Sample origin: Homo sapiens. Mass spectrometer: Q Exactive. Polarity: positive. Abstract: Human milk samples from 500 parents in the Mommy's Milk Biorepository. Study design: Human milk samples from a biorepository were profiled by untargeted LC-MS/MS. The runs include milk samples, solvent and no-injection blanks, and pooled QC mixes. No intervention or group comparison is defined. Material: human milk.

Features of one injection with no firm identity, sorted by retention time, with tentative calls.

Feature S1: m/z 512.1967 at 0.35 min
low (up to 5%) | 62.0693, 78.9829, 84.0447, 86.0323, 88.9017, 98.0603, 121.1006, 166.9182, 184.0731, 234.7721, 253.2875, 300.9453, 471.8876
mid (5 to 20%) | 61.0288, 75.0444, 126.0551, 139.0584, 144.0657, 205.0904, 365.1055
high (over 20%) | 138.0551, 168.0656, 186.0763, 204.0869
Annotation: [M+H-H2O]+ of C20H35NO15; a weak lead is globo-H, CC(=O)NC1C(O)OC(CO)C(O)C1OC1OC(CO)C(O)C(O)C1OC1OC(C)C(O)C(O)C1O or something close to it. Class: Organooxygen compounds. Confidence 0.52.
Candidates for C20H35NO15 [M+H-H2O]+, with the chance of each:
- globo-H, CC(=O)NC1C(O)OC(CO)C(O)C1OC1OC(CO)C(O)C(O)C1OC1OC(C)C(O)C(O)C1O (0.31)
- Glycan Le-X Trisaccharide, CC(=O)NC1C(O)OC(CO)C(OC2OC(CO)C(O)C(O)C2O)C1OC1OC(C)C(O)C(O)C1O (0.08)
- Glycan Le-A Trisaccharide, CC(=O)NC1C(O)OC(CO)C(OC2OC(C)C(O)C(O)C2O)C1OC1OC(CO)C(O)C(O)C1O (0.06)
- not listed (0.55)
Fragment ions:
- 204.0869: C8H14NO5+
- 186.0763: C8H12NO4+
- 168.0656: C8H10NO3+
- 144.0657: C6H10NO3+
- 138.0551: C7H8NO2+
- 126.0551: C6H8NO2+
- 75.0444: C3H7O2+
- 61.0288: C2H5O2+

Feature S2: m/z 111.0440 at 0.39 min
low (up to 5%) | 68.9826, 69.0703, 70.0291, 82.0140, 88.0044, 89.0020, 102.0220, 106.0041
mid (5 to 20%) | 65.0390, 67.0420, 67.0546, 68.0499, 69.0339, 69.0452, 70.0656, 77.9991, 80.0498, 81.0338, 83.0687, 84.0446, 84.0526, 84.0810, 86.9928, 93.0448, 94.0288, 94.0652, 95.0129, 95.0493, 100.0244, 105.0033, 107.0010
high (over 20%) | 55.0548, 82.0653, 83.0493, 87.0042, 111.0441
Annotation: Ion C6H7O2+, likely [M+H]+ of C6H6O2; structure open.

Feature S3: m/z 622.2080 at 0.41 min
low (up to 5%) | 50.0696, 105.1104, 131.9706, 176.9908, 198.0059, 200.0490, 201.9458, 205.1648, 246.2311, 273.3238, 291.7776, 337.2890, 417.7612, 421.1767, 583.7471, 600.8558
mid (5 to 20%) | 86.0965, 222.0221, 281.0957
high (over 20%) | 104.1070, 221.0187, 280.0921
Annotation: Small ions: 104.1070 C5H14NO+, 86.0965 C5H12N+. Commonly read as 104.1070 (choline), though other structures fit. Formula: undetermined. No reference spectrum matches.

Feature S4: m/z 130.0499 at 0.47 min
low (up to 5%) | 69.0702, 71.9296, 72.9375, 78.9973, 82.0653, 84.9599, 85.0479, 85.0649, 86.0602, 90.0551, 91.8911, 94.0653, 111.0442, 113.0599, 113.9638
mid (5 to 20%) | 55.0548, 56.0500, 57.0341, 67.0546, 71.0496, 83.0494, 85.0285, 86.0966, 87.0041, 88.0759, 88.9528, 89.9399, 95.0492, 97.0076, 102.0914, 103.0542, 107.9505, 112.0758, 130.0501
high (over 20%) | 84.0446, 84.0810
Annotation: Ion C5H8NO3+, likely [M+H]+ of C5H7NO3; structure open.

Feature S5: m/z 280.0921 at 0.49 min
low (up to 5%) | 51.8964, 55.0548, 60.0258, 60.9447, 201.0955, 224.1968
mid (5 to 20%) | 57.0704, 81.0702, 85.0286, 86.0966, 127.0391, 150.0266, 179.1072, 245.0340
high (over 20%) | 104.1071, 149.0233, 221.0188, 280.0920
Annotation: Likely Glycero-3-phosphocholine, C[N+](C)(C)CCOP(=O)([O-])OCC(O)CO (C8H20NO6P, [M+Na]+). Class: Glycerophospholipids. Confidence 0.89.
Candidates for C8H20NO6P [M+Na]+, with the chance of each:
- Glycero-3-phosphocholine, C[N+](C)(C)CCOP(=O)([O-])OCC(O)CO (0.89)
- beta-glycerylphosphocholine, C[N+](C)(C)CCOP(=O)([O-])OC(CO)CO (0.04)
- not listed (0.07)
Fragment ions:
- 280.0920: precursor
- 221.0188: C5H11NaO6P+ (C3H9N lost)
- 127.0391: C6H7O3+
- 104.1071: C5H14NO+ choline
- 86.0966: C5H12N+
- 85.0286: C4H5O2+
- 81.0702: C6H9+
- 57.0704: C4H9+
- 55.0548: C4H7+

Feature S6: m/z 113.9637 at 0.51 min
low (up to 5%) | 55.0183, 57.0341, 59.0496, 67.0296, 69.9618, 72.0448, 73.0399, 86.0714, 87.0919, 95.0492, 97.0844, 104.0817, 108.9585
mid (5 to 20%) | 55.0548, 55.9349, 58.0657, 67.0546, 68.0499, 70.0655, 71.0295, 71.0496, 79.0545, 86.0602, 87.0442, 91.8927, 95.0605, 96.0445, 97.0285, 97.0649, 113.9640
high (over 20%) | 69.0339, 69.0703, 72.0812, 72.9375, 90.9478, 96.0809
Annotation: Probably not a sample metabolite as such: iron adduct ion, FeC2H4NO+. A better scan would help confirm this. Confidence 0.95.

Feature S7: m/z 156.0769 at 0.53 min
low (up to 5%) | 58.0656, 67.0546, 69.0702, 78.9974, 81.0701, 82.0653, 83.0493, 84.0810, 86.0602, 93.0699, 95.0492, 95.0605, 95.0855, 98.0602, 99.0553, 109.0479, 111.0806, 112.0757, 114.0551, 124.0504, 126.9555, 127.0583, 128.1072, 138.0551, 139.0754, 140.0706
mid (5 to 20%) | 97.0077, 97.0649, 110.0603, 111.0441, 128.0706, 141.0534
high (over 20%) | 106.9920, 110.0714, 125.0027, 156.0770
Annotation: Ion C6H10N3O2+, likely [M+H]+ of C6H9N3O2; structure open.

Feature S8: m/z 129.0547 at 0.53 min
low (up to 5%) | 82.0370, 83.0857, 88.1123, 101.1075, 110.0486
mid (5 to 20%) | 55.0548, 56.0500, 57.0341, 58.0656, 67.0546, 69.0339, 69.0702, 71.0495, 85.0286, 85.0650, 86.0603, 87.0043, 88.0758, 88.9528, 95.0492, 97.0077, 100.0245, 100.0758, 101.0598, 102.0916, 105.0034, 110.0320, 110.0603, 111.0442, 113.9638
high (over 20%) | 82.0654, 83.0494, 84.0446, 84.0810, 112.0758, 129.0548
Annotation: Losses from the precursor: H2O to 111.0442, CO to 101.0598, CH2O2 to 83.0494, C2H2O3 to 55.0548. Small ions: 111.0442 C6H7O2+, 101.0598 C5H9O2+, 95.0492 C6H7O+, 85.0650 C5H9O+, 85.0286 C4H5O2+, 84.0446 C4H6NO+, 83.0494 C5H7O+, 71.0495 C4H7O+, 69.0702 C5H9+, 69.0339 C4H5O+, 67.0546 C5H7+. Commonly read as 84.0446 (glutamate or glutamine fragment), though other structures fit. Formula: undetermined. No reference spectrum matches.

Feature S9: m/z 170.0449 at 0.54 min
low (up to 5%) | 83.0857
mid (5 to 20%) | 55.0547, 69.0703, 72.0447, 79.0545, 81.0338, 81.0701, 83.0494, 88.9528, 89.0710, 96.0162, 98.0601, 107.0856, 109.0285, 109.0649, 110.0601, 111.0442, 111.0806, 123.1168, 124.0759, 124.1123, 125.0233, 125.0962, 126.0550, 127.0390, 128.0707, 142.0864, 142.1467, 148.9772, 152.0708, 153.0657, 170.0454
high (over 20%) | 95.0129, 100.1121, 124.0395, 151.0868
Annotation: Likely N-(2-furoyl)glycine, O=C(O)CNC(=O)c1ccco1 or a close isomer (C7H7NO4, [M+H]+). Confidence 0.75.
Candidates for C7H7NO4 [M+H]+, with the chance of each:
- N-(2-furoyl)glycine, O=C(O)CNC(=O)c1ccco1 (0.48)
- not listed (0.52)
Fragment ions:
- 170.0454: precursor
- 127.0390: C6H7O3+ (HNCO lost)
- 126.0550: C6H8NO2+ (CO2 lost)
- 125.0233: C6H5O3+ (CH3NO lost)
- 124.0395: C6H6NO2+ (CH2O2 lost)
- 111.0442: C6H7O2+ (CHNO2 lost)
- 109.0285: C6H5O2+ (CH3NO2 lost)
- 98.0601: C5H8NO+ (C2O3 lost)
- 95.0129: C5H3O2+ (C2H5NO2 lost)
- 83.0494: C5H7O+ (C2HNO3 lost)
- 81.0338: C5H5O+ (C2H3NO3 lost)
- 79.0545: C6H7+ (CHNO4 lost)
- 72.0447: C3H6NO+ (C4H2O3 lost)
- 55.0547: C4H7+

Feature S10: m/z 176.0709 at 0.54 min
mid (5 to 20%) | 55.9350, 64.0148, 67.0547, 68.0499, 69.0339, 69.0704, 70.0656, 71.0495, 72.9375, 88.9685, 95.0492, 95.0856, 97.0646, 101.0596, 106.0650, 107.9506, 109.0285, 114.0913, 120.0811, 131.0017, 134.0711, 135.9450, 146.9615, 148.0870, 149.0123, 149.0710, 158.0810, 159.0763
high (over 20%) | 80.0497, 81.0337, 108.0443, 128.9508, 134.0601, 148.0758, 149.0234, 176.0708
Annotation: Ion C10H10NO2+, likely [M+H]+ of C10H9NO2; structure open. Confidence 0.73.
Candidates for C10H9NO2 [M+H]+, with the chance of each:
- O=Cc1cccn1Cc1ccco1 (0.13)
- not listed (0.87)
Fragment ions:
- 176.0708: precursor
- 148.0758: C9H10NO+ (CO lost)
- 134.0601: C8H8NO+ (C2H2O lost)
- 120.0811: C8H10N+ (C2O2 lost)
- 109.0285: C6H5O2+ (C4H5N lost)
- 108.0443: C6H6NO+ (C4H4O lost)
- 106.0650: C7H8N+ (C3H2O2 lost)
- 95.0492: C6H7O+ (C4H3NO lost)
- 81.0337: C5H5O+ (C5H5NO lost)
- 80.0497: C5H6N+ (C5H4O2 lost)
- 71.0495: C4H7O+
- 69.0339: C4H5O+
- 68.0499: C4H6N+
- 67.0547: C5H7+

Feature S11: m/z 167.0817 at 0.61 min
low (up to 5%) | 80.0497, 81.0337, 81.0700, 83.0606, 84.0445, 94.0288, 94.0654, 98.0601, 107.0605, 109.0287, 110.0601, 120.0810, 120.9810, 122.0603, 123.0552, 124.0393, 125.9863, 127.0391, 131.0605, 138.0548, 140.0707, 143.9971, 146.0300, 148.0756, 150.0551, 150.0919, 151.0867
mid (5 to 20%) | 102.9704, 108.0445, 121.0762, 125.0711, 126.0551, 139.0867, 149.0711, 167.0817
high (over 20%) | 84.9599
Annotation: Ion C8H11N2O2+, likely [M+H]+ of C8H10N2O2; structure open. Some main peaks are unassigned, so the spectrum may be mixed.

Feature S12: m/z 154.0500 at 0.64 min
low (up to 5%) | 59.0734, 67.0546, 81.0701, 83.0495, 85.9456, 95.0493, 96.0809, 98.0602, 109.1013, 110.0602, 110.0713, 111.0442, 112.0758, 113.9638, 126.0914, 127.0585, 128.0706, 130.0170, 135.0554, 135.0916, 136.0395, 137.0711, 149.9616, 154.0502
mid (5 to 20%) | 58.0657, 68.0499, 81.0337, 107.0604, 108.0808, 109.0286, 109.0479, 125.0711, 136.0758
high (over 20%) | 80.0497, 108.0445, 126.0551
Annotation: Ion C7H8NO3+, likely [M+H]+ of C7H7NO3; structure open. Confidence 0.81.
Fragment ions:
- 154.0502: precursor
- 126.0551: C6H8NO2+ (CO lost)
- 109.0286: C6H5O2+ (CH3NO lost)
- 108.0445: C6H6NO+ (CH2O2 lost)
- 98.0602: C5H8NO+ (C2O2 lost)
- 81.0337: C5H5O+ (C2H3NO2 lost)
- 80.0497: C5H6N+ (C2H2O3 lost)
- 68.0499: C4H6N+ (C3H2O3 lost)

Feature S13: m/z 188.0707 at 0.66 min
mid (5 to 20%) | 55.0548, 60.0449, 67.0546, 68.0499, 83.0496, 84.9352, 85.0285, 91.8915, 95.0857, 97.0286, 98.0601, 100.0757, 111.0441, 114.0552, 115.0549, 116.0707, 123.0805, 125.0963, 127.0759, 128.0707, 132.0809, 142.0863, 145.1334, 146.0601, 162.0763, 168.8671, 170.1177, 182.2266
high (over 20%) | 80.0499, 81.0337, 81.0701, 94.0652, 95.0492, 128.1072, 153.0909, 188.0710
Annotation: Ion formula C11H10NO2+; adduct and structure open.

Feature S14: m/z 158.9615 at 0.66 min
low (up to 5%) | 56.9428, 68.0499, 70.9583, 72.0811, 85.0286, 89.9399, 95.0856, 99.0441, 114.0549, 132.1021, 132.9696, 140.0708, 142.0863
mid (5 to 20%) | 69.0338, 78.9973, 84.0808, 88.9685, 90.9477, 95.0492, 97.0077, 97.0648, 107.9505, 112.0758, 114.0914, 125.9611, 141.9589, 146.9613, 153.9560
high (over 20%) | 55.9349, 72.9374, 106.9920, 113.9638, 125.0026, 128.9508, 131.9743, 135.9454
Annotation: Reads as inorganic or metal-containing ion. Confidence 0.80.

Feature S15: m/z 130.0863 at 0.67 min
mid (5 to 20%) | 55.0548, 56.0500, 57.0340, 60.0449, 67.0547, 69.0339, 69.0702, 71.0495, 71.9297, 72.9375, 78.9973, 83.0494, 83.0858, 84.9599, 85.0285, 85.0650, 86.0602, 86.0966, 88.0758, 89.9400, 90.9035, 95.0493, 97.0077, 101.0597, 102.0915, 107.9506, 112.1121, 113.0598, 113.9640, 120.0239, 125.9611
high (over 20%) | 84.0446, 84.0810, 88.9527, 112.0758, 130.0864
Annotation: Ion C6H12NO2+, likely [M+H]+ of C6H11NO2; structure open. Confidence 0.85.
Candidates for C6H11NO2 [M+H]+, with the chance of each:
- vigabatrin, C=CC(N)CCC(=O)O (0.16)
- 2-imino-3-methylpentanoic acid, CCC(C)C(=N)C(=O)O (0.06)
- 2-iminohexanoic acid, CCCCC(=N)C(=O)O (0.05)
- 3-amino-2-oxohexanal, CCCC(N)C(=O)C=O (0.04)
- not listed (0.69)
Fragment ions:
- 130.0864: precursor
- 113.0598: C6H9O2+ (NH3 lost)
- 112.0758: C6H10NO+ (H2O lost)
- 102.0915: C5H12NO+ (CO lost)
- 101.0597: C5H9O2+ (CH3N lost)
- 95.0493: C6H7O+ (H2O + NH3 lost)
- 88.0758: C4H10NO+ (C2H2O lost)
- 86.0966: C5H12N+ (CO2 lost)
- 86.0602: C4H8NO+ (C2H4O lost)
- 85.0650: C5H9O+ (CH3NO lost)
- 85.0285: C4H5O2+ (C2H7N lost)
- 84.0810: C5H10N+ (CH2O2 lost)
- 84.0446: C4H6NO+ (C2H6O lost)
- 83.0494: C5H7O+ (CH5NO lost)
- 71.0495: C4H7O+ (C2H5NO lost)
- 69.0702: C5H9+ (CH3NO2 lost)
- 69.0339: C4H5O+ (C2H7NO lost)
- 67.0547: C5H7+ (CH5NO2 lost)
- 60.0449: C2H6NO+ (C4H6O lost)
- 57.0340: C3H5O+ (C3H7NO lost)
- 56.0500: C3H6N+ (C3H6O2 lost)
- 55.0548: C4H7+ (C2H5NO2 lost)

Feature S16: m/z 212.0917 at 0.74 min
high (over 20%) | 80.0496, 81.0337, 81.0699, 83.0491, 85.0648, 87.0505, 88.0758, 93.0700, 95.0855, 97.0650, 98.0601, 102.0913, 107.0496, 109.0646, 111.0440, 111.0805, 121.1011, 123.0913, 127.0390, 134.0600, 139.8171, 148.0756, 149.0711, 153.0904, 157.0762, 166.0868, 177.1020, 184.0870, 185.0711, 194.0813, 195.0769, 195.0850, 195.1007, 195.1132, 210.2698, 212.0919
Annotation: Losses from the precursor: H2O to 194.0813, CH2O2 to 166.0868, CH2O2 + H2O to 148.0756, C5H8O4 to 80.0496. Small ions: 166.0868 C9H12NO2+, 157.0762 C10H9N2+, 127.0390 C6H7O3+, 111.0805 C7H11O+, 111.0440 C6H7O2+, 109.0646 C7H9O+, 107.0496 C7H7O+, 102.0913 C5H12NO+, 98.0601 C5H8NO+, 97.0650 C6H9O+, 95.0855 C7H11+, 93.0700 C7H9+, 88.0758 C4H10NO+, 85.0648 C5H9O+, 83.0491 C5H7O+, 81.0699 C6H9+, 81.0337 C5H5O+, 80.0496 C5H6N+. Formula: undetermined. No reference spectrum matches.
